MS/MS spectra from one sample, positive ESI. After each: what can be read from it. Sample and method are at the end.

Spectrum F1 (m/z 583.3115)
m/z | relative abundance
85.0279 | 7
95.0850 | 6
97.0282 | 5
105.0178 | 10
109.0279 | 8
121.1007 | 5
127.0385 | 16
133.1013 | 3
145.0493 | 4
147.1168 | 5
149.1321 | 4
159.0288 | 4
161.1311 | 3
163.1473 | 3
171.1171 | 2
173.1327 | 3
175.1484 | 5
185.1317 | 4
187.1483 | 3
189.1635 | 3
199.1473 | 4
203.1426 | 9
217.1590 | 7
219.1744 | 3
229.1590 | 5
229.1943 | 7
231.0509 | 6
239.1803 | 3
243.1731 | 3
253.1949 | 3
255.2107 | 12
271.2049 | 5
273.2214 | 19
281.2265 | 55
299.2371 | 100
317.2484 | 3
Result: Ion C30H47O11+, likely [M+H]+ of C30H46O11; structure open. Class: Steroids and steroid derivatives. RT = 12.0 min.
Assigned peaks: 85.0279: C4H5O2+ | 95.0850: C7H11+ | 97.0282: C5H5O2+ | 105.0178: C3H5O4+ | 109.0279: C6H5O2+ | 121.1007: C9H13+ | 127.0385: C6H7O3+ | 145.0493: C6H9O4+ | 147.1168: C11H15+ | 149.1321: C11H17+ | 175.1484: C13H19+ | 203.1426: C14H19O+ | 217.1590: C15H21O+ | 229.1590: C16H21O+ | 229.1943: C17H25+ | 255.2107: C19H27+ | 271.2049: C19H27O+ | 273.2214: C19H29O+ | 281.2265: C21H29+

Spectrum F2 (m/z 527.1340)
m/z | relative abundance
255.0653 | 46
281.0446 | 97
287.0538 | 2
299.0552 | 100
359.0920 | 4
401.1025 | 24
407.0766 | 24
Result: Ion C30H23O9+, likely [M+H]+ of C30H22O9; structure open. RT = 12.6 min

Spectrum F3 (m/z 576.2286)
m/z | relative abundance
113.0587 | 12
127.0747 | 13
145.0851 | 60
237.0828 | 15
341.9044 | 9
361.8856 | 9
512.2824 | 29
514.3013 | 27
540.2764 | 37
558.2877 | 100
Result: Ion formula C25H38NO14+; adduct and structure open. Another ion of the same compound would help confirm this. RT = 11.3 min

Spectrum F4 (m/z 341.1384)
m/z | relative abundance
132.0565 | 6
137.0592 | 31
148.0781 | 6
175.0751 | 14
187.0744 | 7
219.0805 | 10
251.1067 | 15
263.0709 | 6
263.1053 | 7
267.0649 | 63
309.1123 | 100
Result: Ion C20H21O5+, likely [M+H]+ of C20H20O5; structure open. RT = 11.8 min.
Assigned peaks: 137.0592: C8H9O2+ | 175.0751: C11H11O2+ | 187.0744: C12H11O2+ | 219.0805: C16H11O+ | 251.1067: C17H15O2+ | 263.1053: C18H15O2+ | 267.0649: C16H11O4+

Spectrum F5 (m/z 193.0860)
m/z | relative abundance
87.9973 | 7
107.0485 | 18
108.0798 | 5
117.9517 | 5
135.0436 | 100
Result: Ion C11H13O3+, likely [M+H]+ of C11H12O3; structure open. RT = 12.5 min.
Chance of each structure for C11H12O3 [M+H]+: Piperonyl acetone, CC(=O)CCc1ccc2c(c1)OCO2, p=0.26 | Helional, CC(C=O)Cc1ccc2c(c1)OCO2, p=0.06 | not listed, p=0.68
Assigned peaks: 107.0485: C7H7O+ | 135.0436: C8H7O2+

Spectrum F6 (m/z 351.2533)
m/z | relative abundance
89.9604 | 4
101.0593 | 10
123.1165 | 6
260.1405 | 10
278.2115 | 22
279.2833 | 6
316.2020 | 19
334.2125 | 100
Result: Tentative composition C21H35O4+. RT = 12.2 min

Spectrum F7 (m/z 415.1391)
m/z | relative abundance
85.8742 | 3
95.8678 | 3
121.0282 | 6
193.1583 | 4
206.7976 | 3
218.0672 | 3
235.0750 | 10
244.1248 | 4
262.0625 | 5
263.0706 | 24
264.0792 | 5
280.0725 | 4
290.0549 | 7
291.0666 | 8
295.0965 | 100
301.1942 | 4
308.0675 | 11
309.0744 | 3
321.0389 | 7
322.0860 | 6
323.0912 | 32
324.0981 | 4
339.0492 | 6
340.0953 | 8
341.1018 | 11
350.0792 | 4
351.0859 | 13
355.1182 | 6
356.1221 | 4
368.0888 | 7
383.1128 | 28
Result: Ion C22H23O8+, likely [M+H]+ of C22H22O8; structure open. RT = 11.8 min.
Chance of each structure for C22H22O8 [M+H]+: COC(=O)C=Cc1cc(OC)c2c(c1)C(C(=O)OC)C(c1ccc(O)c(OC)c1)O2, p=0.35 | COC(=O)C1=Cc2cc(OC)c(O)cc2C(c2ccc(O)c(OC)c2)C1C(=O)OC, p=0.08 | COC(=O)C=Cc1cc(OC)c2c(c1)C(C(=O)OC)C(c1ccc(OC)cc1O)O2, p=0.04 | COC(=O)C=Cc1cc(O)c2c(c1)C(C(=O)OC)C(c1ccc(OC)c(OC)c1)O2, p=0.04 | not listed, p=0.49
Assigned peaks: 121.0282: C7H5O2+ | 235.0750: C16H11O2+ | 295.0965: C18H15O4+ | 308.0675: C18H12O5+• | 323.0912: C19H15O5+ | 341.1018: C19H17O6+ | 351.0859: C20H15O6+

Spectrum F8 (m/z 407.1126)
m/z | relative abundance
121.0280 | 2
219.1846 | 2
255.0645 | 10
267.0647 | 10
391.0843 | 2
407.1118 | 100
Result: Ranked ion formulas (unconfirmed): C23H19O7+ (score 0.75, explains 73%). If right, neutral C23H18O7, [M+H]+. Under C23H19O7+: fragment formulas: 267.0647 C16H11O4+, 255.0645 C15H11O4+, 121.0280 C7H5O2+. RT = 11.6 min

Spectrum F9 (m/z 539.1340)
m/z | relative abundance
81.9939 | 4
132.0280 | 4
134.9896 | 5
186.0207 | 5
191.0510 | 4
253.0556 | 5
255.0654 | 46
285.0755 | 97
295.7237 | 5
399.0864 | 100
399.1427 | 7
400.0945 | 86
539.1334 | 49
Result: Tentative composition C31H23O9+. Another ion of the same compound would help confirm this. RT = 12.1 min

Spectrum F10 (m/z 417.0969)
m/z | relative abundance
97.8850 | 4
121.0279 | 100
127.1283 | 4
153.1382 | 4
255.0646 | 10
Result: Tentative composition C24H17O7+. RT = 12.8 min.
Assigned peaks: 121.0279: C7H5O2+ | 255.0646: C15H11O4+

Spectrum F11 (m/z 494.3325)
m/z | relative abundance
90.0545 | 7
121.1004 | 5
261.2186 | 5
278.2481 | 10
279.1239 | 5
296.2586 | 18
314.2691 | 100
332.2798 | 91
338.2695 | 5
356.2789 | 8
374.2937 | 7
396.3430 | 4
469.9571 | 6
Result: Ion formula C24H48NO9+; adduct and structure open. RT = 11.7 min

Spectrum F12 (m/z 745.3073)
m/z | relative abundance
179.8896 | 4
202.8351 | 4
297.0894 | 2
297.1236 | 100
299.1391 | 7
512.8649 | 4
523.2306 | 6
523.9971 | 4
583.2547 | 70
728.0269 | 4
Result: Tentative composition C39H45N4O11+. RT = 11.7 min

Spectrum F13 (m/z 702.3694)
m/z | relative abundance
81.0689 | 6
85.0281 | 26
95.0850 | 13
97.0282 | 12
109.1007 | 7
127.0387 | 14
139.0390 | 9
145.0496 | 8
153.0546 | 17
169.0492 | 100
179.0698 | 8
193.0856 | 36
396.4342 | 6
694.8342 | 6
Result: Ranked ion formulas (unconfirmed): C34H56NO14+ (score 0.68, explains 81%). If right, neutral C34H52O14, [M+NH4]+. Under C34H56NO14+: peaks explained: 193.0856 C11H13O3+, 179.0698 C10H11O3+, 169.0492 C8H9O4+, 153.0546 C8H9O3+, 145.0496 C6H9O4+, 139.0390 C7H7O3+, 127.0387 C6H7O3+, 109.1007 C8H13+, 97.0282 C5H5O2+, 95.0850 C7H11+, 85.0281 C4H5O2+, 81.0689 C6H9+. RT = 12.2 min

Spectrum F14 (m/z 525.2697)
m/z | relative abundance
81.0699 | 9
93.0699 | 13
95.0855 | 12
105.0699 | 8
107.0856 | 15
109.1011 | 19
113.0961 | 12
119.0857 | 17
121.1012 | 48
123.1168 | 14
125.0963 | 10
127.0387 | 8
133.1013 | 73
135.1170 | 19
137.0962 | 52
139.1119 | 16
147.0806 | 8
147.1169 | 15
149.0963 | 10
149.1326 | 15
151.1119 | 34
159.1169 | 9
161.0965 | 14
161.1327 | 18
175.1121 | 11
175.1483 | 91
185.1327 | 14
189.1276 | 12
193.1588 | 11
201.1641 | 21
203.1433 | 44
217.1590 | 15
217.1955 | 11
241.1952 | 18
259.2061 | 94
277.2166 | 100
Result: Ion formula C27H41O10+; adduct and structure open. RT = 12.0 min.
Assigned peaks: 81.0699: C6H9+ | 93.0699: C7H9+ | 95.0855: C7H11+ | 105.0699: C8H9+ | 107.0856: C8H11+ | 109.1011: C8H13+ | 113.0961: C7H13O+ | 119.0857: C9H11+ | 121.1012: C9H13+ | 123.1168: C9H15+ | 125.0963: C8H13O+ | 127.0387: C6H7O3+ | 133.1013: C10H13+ | 135.1170: C10H15+ | 137.0962: C9H13O+ | 139.1119: C9H15O+ | 147.0806: C10H11O+ | 147.1169: C11H15+ | 149.0963: C10H13O+ | 149.1326: C11H17+ | 151.1119: C10H15O+ | 159.1169: C12H15+ | 161.0965: C11H13O+ | 161.1327: C12H17+ | 175.1121: C12H15O+ | 175.1483: C13H19+ | 185.1327: C14H17+ | 189.1276: C13H17O+ | 193.1588: C13H21O+ | 201.1641: C15H21+ | 203.1433: C14H19O+ | 217.1590: C15H21O+ | 241.1952: C18H25+

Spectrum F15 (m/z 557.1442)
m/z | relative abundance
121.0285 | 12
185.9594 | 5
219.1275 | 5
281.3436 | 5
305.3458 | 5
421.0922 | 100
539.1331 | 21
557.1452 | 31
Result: Tentative composition C31H25O10+. RT = 12.1 min

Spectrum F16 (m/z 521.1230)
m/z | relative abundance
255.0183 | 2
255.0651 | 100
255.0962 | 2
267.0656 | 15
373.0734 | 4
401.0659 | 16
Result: Tentative composition C31H21O8+. RT = 12.9 min.
Assigned peaks: 255.0651: C15H11O4+

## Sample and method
Species: Sorghum bicolor
Instrument: Orbitrap Fusion
Study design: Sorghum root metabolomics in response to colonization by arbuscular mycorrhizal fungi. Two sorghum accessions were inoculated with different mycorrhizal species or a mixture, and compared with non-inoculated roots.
This injection: strain: accession PI56; method: HSS T3 reversed-phase LC, positive ESI, Orbitrap Fusion; material: root
Study: Sorghum Root Metabolomics
Accession: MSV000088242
